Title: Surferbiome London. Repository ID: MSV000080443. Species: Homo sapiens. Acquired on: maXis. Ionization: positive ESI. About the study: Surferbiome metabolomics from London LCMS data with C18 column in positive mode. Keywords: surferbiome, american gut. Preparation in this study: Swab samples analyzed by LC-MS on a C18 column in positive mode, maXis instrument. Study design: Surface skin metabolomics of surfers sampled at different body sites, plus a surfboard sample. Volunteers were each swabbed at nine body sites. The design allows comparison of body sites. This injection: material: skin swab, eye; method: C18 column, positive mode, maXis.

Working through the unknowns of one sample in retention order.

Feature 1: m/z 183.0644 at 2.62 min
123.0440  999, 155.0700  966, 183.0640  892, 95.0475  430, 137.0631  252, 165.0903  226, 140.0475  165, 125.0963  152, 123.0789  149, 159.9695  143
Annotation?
Ion formula probably C9H11O4+.

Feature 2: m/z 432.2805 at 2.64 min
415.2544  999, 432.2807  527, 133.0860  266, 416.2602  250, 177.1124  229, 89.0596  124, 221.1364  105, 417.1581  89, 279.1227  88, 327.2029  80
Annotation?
[M+NH4]+ of C18H38O10, probably Nonaethylene glycol, OCCOCCOCCOCCOCCOCCOCCOCCOCCO. Likely class: Organooxygen compounds.
Peak assignments: 89.0596 C4H9O2+ (piece *CCOCCO); 133.0860 C6H13O3+ (piece *CCOCCOCCO); 177.1124 C8H17O4+ (piece *CCOCCOCCOCCO); 221.1364 C10H21O5+ (piece *CCOCCOCCOCCOCCO); 415.2544 C18H39O10+; 432.2807 precursor
Candidates for C18H38O10 [M+NH4]+, with the chance of each: Nonaethylene glycol, OCCOCCOCCOCCOCCOCCOCCOCCOCCO: 0.81; not listed: 0.19

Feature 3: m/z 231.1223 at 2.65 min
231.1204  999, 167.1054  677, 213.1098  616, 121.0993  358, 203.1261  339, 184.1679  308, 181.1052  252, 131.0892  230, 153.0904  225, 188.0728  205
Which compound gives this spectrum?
Ion formula probably C11H19O5+.

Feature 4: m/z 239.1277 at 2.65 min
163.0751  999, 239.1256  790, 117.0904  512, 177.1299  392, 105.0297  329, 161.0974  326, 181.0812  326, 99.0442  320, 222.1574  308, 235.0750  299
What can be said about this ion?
The ion is C13H19O4+. Some main peaks are unassigned, so the spectrum may be mixed.

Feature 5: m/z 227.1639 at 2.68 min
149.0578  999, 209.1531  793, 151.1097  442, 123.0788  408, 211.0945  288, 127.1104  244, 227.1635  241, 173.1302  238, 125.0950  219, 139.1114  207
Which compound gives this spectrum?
Ion formula probably C13H23O3+. Some main peaks are unassigned, so the spectrum may be mixed.

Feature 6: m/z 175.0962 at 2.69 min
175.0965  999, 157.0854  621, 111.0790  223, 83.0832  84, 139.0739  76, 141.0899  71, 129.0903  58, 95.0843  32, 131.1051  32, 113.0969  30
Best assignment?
[M+H]+ of C8H14O4, probably Suberic acid, O=C(O)CCCCCCC(=O)O. Likely class: Fatty Acyls.
Peak assignments: 95.0843 C7H11+; 111.0790 C7H11O+; 129.0903 C7H13O2+; 139.0739 C8H11O2+; 157.0854 C8H13O3+; 175.0965 precursor
Candidates for C8H14O4 [M+H]+, with the chance of each: Suberic acid, O=C(O)CCCCCCC(=O)O: 0.76; not listed: 0.24

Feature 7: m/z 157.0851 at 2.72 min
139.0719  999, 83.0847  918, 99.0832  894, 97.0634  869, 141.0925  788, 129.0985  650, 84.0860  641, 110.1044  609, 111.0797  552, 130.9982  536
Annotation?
The ion is C8H13O3+. This scan alone may not settle the call.

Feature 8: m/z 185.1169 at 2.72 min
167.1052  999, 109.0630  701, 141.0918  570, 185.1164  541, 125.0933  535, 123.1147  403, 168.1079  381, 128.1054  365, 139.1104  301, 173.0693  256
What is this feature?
Ion formula probably C10H17O3+. Some main peaks are unassigned, so the spectrum may be mixed.

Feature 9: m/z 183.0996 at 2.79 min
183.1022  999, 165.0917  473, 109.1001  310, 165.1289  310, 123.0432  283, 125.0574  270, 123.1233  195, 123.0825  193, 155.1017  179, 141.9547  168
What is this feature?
Low-mass fragments fit 109.1001 C8H13+.

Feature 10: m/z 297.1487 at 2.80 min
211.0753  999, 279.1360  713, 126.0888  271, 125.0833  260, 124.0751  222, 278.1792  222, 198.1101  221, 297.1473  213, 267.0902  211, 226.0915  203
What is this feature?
Ion formula probably C19H21O3+.

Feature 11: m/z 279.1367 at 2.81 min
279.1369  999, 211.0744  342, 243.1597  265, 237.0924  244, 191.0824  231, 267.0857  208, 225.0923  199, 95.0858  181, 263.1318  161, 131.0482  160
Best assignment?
Ion formula probably C19H19O2+. This scan alone may not settle the call.

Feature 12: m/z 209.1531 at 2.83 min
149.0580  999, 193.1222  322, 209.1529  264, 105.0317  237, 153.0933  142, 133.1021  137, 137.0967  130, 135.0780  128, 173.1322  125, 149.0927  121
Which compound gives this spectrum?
Ion formula probably C13H21O2+. This scan alone may not settle the call. Some main peaks are unassigned, so the spectrum may be mixed.

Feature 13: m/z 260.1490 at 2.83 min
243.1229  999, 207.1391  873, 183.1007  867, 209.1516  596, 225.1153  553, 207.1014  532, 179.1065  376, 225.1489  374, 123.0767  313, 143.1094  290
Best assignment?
The ion is C12H22NO5+. Some main peaks are unassigned, so the spectrum may be mixed.

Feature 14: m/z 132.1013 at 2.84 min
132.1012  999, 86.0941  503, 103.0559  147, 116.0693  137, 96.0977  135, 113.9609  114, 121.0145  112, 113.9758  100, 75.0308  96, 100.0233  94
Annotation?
The ion is C6H14NO2+. This scan alone may not settle the call.

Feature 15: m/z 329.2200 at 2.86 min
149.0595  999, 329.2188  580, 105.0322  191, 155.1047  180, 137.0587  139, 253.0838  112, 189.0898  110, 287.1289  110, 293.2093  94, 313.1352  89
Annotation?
Ion formula probably C18H30N2NaO2+.
Peak assignments: 105.0322 C7H5O+; 137.0587 C8H9O2+; 149.0595 C9H9O2+; 189.0898 C12H13O2+; 329.2188 precursor

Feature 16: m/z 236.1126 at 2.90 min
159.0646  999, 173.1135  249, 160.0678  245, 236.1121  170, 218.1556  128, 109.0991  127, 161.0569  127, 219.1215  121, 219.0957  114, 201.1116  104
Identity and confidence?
Ion formula probably C9H18NO6+. This scan alone may not settle the call.

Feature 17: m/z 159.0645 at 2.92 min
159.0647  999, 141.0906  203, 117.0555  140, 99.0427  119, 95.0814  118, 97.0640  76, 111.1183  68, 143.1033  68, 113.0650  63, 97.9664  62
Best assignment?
Ion formula probably C7H11O4+. Possibly formed in the source.

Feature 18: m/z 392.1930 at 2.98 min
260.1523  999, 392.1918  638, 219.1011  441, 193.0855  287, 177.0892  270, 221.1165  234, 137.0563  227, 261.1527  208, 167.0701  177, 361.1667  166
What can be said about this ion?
Likely formula C18H25N5O5 ([M+H]+, ion C18H26N5O5+). Likely class: Purine nucleosides. This scan alone may not settle the call.
Peak assignments: 167.0701 C9H11O3+; 193.0855 C11H13O3+; 219.1011 C13H15O3+; 221.1165 C13H17O3+; 260.1523 C15H20N2O2+•; 392.1918 precursor
Candidates for C18H25N5O5 [M+H]+, with the chance of each: CCCCCC(O)c1cnc2c3ncn(C4OC(CO)C(O)C4O)c3ncn12 (in silico): 0.16; CCCCCC(O)C#Cc1nc(N)c2ncn(C3OC(CO)C(O)C3O)c2n1: 0.09; not listed: 0.75

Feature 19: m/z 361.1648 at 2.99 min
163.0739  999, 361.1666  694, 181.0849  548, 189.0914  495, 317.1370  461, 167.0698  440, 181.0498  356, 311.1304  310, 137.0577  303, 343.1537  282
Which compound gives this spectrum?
Possibly a dimer of the ion at 181.0849. Neutral losses: H2O to 343.1537.

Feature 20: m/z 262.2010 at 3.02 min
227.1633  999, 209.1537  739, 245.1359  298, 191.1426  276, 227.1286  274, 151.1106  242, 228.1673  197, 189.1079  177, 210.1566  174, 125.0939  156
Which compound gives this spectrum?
Ion formula probably C13H28NO4+. This scan alone may not settle the call.
Peak assignments: 151.1106 C10H15O+; 191.1426 C13H19O+; 209.1537 C13H21O2+; 227.1633 C13H23O3+
Candidates for C13H24O4 [M+NH4]+, with the chance of each: SCB1, CC(C)CCCCC(O)C1C(=O)OCC1CO: 0.06; COC(=O)C1CCC(C)(C(C)(C)O)OC1(C)C: 0.04; not listed: 0.90

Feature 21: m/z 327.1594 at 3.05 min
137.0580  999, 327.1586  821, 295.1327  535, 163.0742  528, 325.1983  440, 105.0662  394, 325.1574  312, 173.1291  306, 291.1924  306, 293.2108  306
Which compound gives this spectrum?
The ion is C20H23O4+. Some main peaks are unassigned, so the spectrum may be mixed.

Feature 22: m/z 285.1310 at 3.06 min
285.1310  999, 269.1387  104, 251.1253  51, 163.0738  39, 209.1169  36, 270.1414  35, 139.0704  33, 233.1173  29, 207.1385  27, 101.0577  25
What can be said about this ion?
Ion formula probably C12H22NaO6+. This ion alone may not settle the call.

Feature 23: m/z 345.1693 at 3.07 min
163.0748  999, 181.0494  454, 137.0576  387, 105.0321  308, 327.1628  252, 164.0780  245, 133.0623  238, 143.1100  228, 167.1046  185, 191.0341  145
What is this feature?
Likely formula C20H24O5 ([M+H]+, ion C20H25O5+).

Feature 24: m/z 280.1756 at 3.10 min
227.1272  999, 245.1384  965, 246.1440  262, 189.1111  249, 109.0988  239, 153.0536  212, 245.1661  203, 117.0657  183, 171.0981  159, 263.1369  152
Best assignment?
A weak lead: MG 9:1;O2, C12H22O6, [M+NH4]+.

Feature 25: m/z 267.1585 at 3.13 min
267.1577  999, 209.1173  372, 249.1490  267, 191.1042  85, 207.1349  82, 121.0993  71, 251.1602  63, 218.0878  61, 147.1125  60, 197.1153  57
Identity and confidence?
Likely formula C15H22O4 ([M+H]+, ion C15H23O4+).
Peak assignments: 197.1153 C11H17O3+; 209.1173 C12H17O3+; 249.1490 C15H21O3+; 267.1577 precursor
Candidates for C15H22O4 [M+H]+, with the chance of each: CC1=COC2OC3(C)CCC4C(C)CCC1C24OO3: 0.38; not listed: 0.62

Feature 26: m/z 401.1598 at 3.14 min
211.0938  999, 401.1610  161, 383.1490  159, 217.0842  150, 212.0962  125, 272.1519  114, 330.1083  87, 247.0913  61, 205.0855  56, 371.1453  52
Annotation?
Ion formula probably C22H25O7+. Some main peaks are unassigned, so the spectrum may be mixed.

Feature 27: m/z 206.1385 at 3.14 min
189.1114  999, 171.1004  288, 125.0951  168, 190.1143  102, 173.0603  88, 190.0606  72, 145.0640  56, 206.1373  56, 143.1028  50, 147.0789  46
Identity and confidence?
[M+NH4]+ of C9H16O4, probably Azelaic acid, O=C(O)CCCCCCCC(=O)O. Likely class: Fatty Acyls.
Peak assignments: 125.0951 C8H13O+; 171.1004 C9H15O3+; 189.1114 C9H17O4+; 206.1373 precursor
Candidates for C9H16O4 [M+NH4]+, with the chance of each: Azelaic acid, O=C(O)CCCCCCCC(=O)O: 0.83; not listed: 0.17

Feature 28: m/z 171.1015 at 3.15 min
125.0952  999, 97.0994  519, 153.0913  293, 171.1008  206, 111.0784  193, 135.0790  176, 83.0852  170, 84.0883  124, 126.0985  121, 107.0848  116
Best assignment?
The ion is C9H15O3+. This scan alone may not settle the call.
Peak assignments: 83.0852 C6H11+; 107.0848 C8H11+; 125.0952 C8H13O+; 135.0790 C9H11O+; 153.0913 C9H13O2+; 171.1008 precursor

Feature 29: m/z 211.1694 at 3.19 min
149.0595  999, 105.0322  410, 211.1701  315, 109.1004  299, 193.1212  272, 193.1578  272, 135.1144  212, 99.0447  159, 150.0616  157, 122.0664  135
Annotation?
The ion is C13H23O2+.

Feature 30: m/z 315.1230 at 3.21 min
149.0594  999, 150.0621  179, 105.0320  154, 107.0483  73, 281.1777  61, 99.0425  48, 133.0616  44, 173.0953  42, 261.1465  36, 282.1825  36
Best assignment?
[M+H]+ of C18H18O5, probably Diethylene glycol dibenzoate, O=C(OCCOCCOC(=O)c1ccccc1)c1ccccc1. Likely class: Benzene and substituted derivatives. This scan alone may not settle the call.
Peak assignments: 107.0483 C7H7O+ (piece *C(=O)c1ccccc1); 149.0594 C9H9O2+ (piece *CCOC(=O)c1ccccc1); 173.0953 C12H13O+
Candidates for C18H18O5 [M+H]+, with the chance of each: Diethylene glycol dibenzoate, O=C(OCCOCCOC(=O)c1ccccc1)c1ccccc1: 0.84; not listed: 0.16
